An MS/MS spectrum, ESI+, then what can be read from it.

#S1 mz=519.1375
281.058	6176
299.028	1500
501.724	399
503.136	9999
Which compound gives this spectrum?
Likely siloxane background ion. A better scan would help confirm this. Confidence 0.93. It comes off at 55.7 min.

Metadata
Organism or sample type: Homo sapiens
Acquired on: LTQ Orbitrap Velos
Preparation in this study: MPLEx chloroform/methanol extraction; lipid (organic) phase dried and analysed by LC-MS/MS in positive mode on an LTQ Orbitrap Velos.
Method: lipidomics, positive mode
Time: 7 hours
Material: Calu-3 2B4 cells
Treatment: MERS-CoV delta16 mutant infection
Study: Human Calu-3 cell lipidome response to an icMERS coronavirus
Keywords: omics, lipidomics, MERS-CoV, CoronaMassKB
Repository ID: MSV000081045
